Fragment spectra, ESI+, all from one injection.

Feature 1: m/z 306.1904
61.040 14
67.055 8 C5H7+
81.070 9 C6H9+
85.029 17 C4H5O2+
95.086 11 C7H11+
114.066 21
120.081 9
121.101 8 C9H13+
124.076 8
138.092 14
144.081 8
147.117 8 C11H15+
166.086 23 C9H12NO2+
175.112 9 C12H15O+
180.102 100
181.106 22
191.107 9 C12H15O2+
193.123 24 C12H17O2+
207.139 9 C13H19O2+
209.117 12 C12H17O3+
211.133 90 C12H19O3+
217.122 11 C14H17O2+
227.128 16 C12H19O4+
235.133 23 C14H19O3+
245.138 7 C12H21O5+
245.165 11
253.143 46 C14H21O4+
271.154 69 C14H23O5+
-> Ion formula probably C14H28NO6+. This ion alone may not settle the call. Observed at 197 s.

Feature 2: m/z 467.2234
67.055 5 C5H7+
69.070 4 C5H9+
71.086 4 C5H11+
79.054 5 C6H7+
81.070 9 C6H9+
93.070 14 C7H9+
99.080 8 C6H11O+
107.085 10 C8H11+
111.044 5 C6H7O2+
113.096 4 C7H13O+
121.101 7 C9H13+
135.117 8 C10H15+
149.133 100 C11H17+
150.136 4
159.117 5 C12H15+
165.091 15 C10H13O2+
167.143 10 C11H19O+
177.127 17 C12H17O+
195.138 30 C12H19O2+
213.149 23 C12H21O3+
231.159 15 C12H23O4+
-> Ion formula probably C19H35N2O11+. Observed at 197 s.

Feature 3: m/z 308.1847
60.081 8 C3H10N+
81.070 9 C6H9+
85.028 100 C4H5O2+
114.066 11
119.086 32 C9H11+
123.117 16 C9H15+
141.127 13 C9H17O+
249.112 11 C14H17O4+
308.185 37 C17H26NO4+ (precursor)
-> Ion formula probably C17H26NO4+. Observed at 198 s.

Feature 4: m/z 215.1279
67.055 6 C5H7+
81.070 13 C6H9+
91.054 11 C7H7+
93.070 5 C7H9+
105.070 8 C8H9+
107.085 12 C8H11+
109.101 62 C8H13+
123.117 20 C9H15+
133.101 100 C10H13+
134.105 5
135.117 5 C10H15+
151.112 98 C10H15O+
152.115 5
161.096 25 C11H13O+
169.122 19 C10H17O2+
179.107 24 C11H15O2+
197.117 6 C11H17O3+
215.128 16 C11H19O4+ (precursor)
-> Tentatively the lipid FA 11:2;O2 (C11H18O4, [M+H]+). Observed at 199 s.

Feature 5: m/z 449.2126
61.040 100
125.060 4 C7H9O2+
135.117 23 C10H15+
159.117 4 C12H15+
177.127 5 C12H17O+
195.138 22 C12H19O2+
219.174 4 C15H23O+
-> Ion formula probably C19H33N2O10+. This ion alone may not settle the call. Observed at 199 s.

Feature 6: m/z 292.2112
67.055 11 C5H7+
69.070 12 C5H9+
71.049 32 C4H7O+
81.070 11 C6H9+
83.086 6 C6H11+
87.044 20 C4H7O2+
93.070 6 C7H9+
95.085 14 C7H11+
99.044 100 C5H7O2+
109.101 11 C8H13+
111.080 6 C7H11O+
113.060 8 C6H9O2+
115.039 19 C5H7O3+
117.055 46 C5H9O3+
119.086 9 C9H11+
123.080 13 C8H11O+
133.101 7 C10H13+
147.080 6 C10H11O+
151.075 8 C9H11O2+
161.132 7 C12H17+
175.148 15 C13H19+
193.159 7 C13H21O+
197.081 50
203.143 9 C14H19O+
221.154 32 C14H21O2+
239.164 17 C14H23O3+
273.109 13
275.125 9
-> Tentatively the lipid FA 14:1;O3 (C14H26O5, [M+NH4]+). Observed at 201 s.

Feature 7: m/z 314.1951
69.070 13 C5H9+
81.070 18 C6H9+
93.070 16 C7H9+
95.085 16 C7H11+
105.033 12 C7H5O+
105.070 15 C8H9+
107.049 44 C7H7O+
107.086 12 C8H11+
109.065 14 C7H9O+
117.070 12 C9H9+
119.086 17 C9H11+
123.044 59 C7H7O2+
131.086 13 C10H11+
133.065 26 C9H9O+
147.081 33 C10H11O+
147.117 15 C11H15+
149.060 100 C9H9O2+
154.086 16 C8H12NO2+
191.106 14 C12H15O2+
193.086 29
205.123 37 C13H17O2+
217.122 17
233.118 12
243.139 13
251.127 38
261.091 14
279.101 15
314.196 12 C14H29NNaO5+ (precursor)
-> Ion formula probably C14H29NNaO5+. This ion alone may not settle the call. Observed at 201 s.

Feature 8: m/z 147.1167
55.055 4 C4H7+
67.055 9 C5H7+
69.034 5
69.070 5 C5H9+
79.054 7 C6H7+
81.034 3
81.070 7 C6H9+
82.065 5
83.049 3
84.045 5
86.060 73
87.044 9
87.063 7
91.054 41 C7H7+
93.070 4 C7H9+
100.076 21
104.070 4
105.070 64 C8H9+
119.085 66 C9H11+
120.089 4
128.071 6
130.050 3
147.117 100 C11H15+ (precursor)
-> Ion formula C11H15+; adduct and structure open. A better scan would help confirm this. Observed at 201 s.

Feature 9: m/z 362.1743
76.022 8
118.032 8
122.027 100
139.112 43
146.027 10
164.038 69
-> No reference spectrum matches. Candidate ion formulas, none certain: C15H28N3O5S+, score 0.42. Small ions: 139.112 C9H15O+. Observed at 202 s.

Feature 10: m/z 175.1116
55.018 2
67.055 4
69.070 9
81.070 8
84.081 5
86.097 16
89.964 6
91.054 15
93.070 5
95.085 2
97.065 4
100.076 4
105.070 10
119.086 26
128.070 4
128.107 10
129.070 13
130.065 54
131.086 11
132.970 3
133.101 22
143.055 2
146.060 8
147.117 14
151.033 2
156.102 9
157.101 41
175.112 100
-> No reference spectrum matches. Formula: undetermined. Neutral losses: H2O to 157.101, CO to 147.117, C2H2O to 133.101, C2H6O to 129.070. Small ions: 157.101 C12H13+, 147.117 C11H15+, 133.101 C10H13+, 131.086 C10H11+, 130.065 C9H8N+, 129.070 C10H9+, 119.086 C9H11+, 105.070 C8H9+, 97.065 C6H9O+, 93.070 C7H9+, 91.054 C7H7+, 81.070 C6H9+, 69.070 C5H9+, 67.055 C5H7+. Observed at 202 s.

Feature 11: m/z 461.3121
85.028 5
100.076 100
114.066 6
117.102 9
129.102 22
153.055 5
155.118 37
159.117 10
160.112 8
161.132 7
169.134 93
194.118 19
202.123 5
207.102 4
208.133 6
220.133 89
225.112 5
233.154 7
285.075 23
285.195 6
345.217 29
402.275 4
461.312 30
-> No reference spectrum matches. Candidate ion formulas, none certain: C25H41N4O4+, score 0.25. Small ions: 169.134 C9H17N2O+, 161.132 C12H17+, 160.112 C11H14N+, 159.117 C12H15+, 155.118 C8H15N2O+, 153.055 C8H9O3+, 129.102 C6H13N2O+, 117.102 C5H13N2O+, 114.066 C4H8N3O+, 100.076 C5H10NO+. Observed at 202 s.

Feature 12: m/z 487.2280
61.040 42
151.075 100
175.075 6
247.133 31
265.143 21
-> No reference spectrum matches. Candidate ion formulas, none certain: C22H35N2O10+, score 0.52. Under C22H35N2O10+: fragment formulas: 265.143 C15H21O4+, 247.133 C15H19O3+, 175.075 C11H11O2+, 151.075 C9H11O2+. Observed at 203 s.

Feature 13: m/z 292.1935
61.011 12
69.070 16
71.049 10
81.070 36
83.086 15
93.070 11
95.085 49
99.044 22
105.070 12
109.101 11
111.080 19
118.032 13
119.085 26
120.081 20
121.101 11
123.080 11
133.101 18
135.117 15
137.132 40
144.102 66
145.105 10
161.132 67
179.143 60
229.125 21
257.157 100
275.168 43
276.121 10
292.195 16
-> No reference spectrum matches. Candidate ion formulas, none certain: C14H30NO3S+, score 0.87. Top candidate: [M+H]+ of C14H29NO3S. Under C14H30NO3S+: fragments: 275.168 C14H27O3S+, 257.157 C14H25O2S+, 229.125 C12H21O2S+, 179.143 C12H19O+, 161.132 C12H17+, 144.102 C7H14NO2+, 137.132 C10H17+, 135.117 C10H15+, 133.101 C10H13+, 123.080 C8H11O+, 121.101 C9H13+, 120.081 C8H10N+, 119.085 C9H11+, 118.032 C4H8NOS+, 111.080 C7H11O+, 109.101 C8H13+, 105.070 C8H9+, 99.044 C5H7O2+, 95.085 C7H11+, 93.070 C7H9+, 83.086 C6H11+, 81.070 C6H9+, 71.049 C4H7O+, 69.070 C5H9+, 61.011 C2H5S+. Neutral losses: NH3 to 275.168, H2O + NH3 to 257.157. Observed at 204 s.

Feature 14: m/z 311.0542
76.022 11 C2H6NS+
84.044 10 C4H6NO+
87.026 6 C4H7S+
88.039 17 C3H6NO2+
89.042 28 C4H9S+
118.032 10 C4H8NOS+
122.027 100 C3H8NO2S+
130.050 39 C5H8NO3+
134.009 42 C4H8NS2+
146.027 9 C5H8NO2S+
164.038 36 C5H10NO3S+
182.013 14 C5H12NS3+
-> Tentatively CSCCCNC(=S)SCC(NC(C)=O)C(=O)O (C10H18N2O3S3, [M+H]+). Likely class: Carboxylic acids and derivatives. Observed at 204 s.
Candidates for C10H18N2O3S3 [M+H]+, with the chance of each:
0.64 CSCCCNC(=S)SCC(NC(C)=O)C(=O)O
0.36 something else

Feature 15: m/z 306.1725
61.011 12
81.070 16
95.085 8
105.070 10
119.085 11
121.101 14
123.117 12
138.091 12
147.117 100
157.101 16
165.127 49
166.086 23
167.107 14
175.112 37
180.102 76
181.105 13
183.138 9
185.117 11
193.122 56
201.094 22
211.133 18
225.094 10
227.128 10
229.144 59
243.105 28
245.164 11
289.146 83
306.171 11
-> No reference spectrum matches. Candidate ion formulas, none certain: C14H28NO4S+, score 0.81. Under C14H28NO4S+: fragment formulas: 289.146 C14H25O4S+, 243.105 C12H19O3S+, 229.144 C12H21O4+, 227.128 C12H19O4+, 225.094 C12H17O2S+, 211.133 C12H19O3+, 201.094 C10H17O2S+, 193.122 C12H17O2+, 185.117 C10H17O3+, 183.138 C11H19O2+, 175.112 C12H15O+, 167.107 C10H15O2+, 166.086 C9H12NO2+, 165.127 C11H17O+, 157.101 C12H13+, 147.117 C11H15+, 138.091 C8H12NO+, 123.117 C9H15+, 121.101 C9H13+, 119.085 C9H11+, 105.070 C8H9+, 95.085 C7H11+, 81.070 C6H9+, 61.011 C2H5S+. Neutral losses: NH3 to 289.146. Observed at 204 s.

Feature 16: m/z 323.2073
59.050 100 C3H7O+
103.075 14 C5H11O2+
108.081 15
117.091 4 C6H13O2+
131.070 63 C6H11O3+
165.091 5 C10H13O2+
168.102 22
180.102 13
-> Likely formula C15H30O7 ([M+H]+, ion C15H31O7+). A better scan would help confirm this. Observed at 205 s.
Candidates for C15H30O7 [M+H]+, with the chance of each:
0.12 CC(O)COC(C)COC(C)COC(C)COC(C)C(=O)O (in silico)
0.88 something else

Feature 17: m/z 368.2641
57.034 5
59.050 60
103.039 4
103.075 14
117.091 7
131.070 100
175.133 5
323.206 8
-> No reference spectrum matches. Candidate ion formulas, none certain: C17H38NO7+, score 0.66. Top candidate: [M+NH4]+ of C17H34O7. Under C17H38NO7+: fragments: 323.206 C15H31O7+, 175.133 C9H19O3+, 131.070 C6H11O3+, 117.091 C6H13O2+, 103.075 C5H11O2+, 103.039 C4H7O3+, 59.050 C3H7O+, 57.034 C3H5O+. Observed at 205 s.

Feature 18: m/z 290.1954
67.055 18 C5H7+
78.037 25
81.070 33 C6H9+
85.029 31 C4H5O2+
93.070 28 C7H9+
105.070 17 C8H9+
107.085 22 C8H11+
109.101 56 C8H13+
119.086 24 C9H11+
120.081 36
122.027 23
127.112 48 C8H15O+
130.050 17
133.101 25 C10H13+
135.117 54 C10H15+
144.102 100
147.117 62 C11H15+
149.133 30 C11H17+
157.101 17 C12H13+
159.117 20 C12H15+
165.127 21 C11H17O+
175.111 25 C12H15O+
177.128 28 C12H17O+
193.122 22 C12H17O2+
195.138 36 C12H19O2+
219.138 19 C14H19O2+
229.143 20 C12H21O4+
273.151 35
-> Ion formula probably C14H28NO5+. A better scan would help confirm this. Observed at 205 s.

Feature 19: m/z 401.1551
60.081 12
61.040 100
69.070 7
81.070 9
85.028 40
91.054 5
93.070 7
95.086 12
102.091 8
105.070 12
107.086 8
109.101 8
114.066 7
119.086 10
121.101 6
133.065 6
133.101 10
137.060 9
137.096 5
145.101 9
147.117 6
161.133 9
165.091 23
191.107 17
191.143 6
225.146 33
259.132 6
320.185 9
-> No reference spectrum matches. Formula: undetermined. Small ions: 161.133 C12H17+, 147.117 C11H15+, 145.101 C11H13+, 137.096 C9H13O+, 133.101 C10H13+, 121.101 C9H13+, 119.086 C9H11+, 114.066 C4H8N3O+, 109.101 C8H13+, 107.086 C8H11+, 105.070 C8H9+, 102.091 C5H12NO+, 95.086 C7H11+, 93.070 C7H9+, 91.054 C7H7+, 85.028 C4H5O2+, 81.070 C6H9+, 69.070 C5H9+, 60.081 C3H10N+. Observed at 206 s.

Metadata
Organism or sample type: Homo sapiens
Mass spectrometer: Q Exactive
Run details: material: urine; method: C18 RP-UHPLC, positive mode, Q Exactive
Project: IIN - Seed Urine Data
Tags: Urine, Diabetes, Human
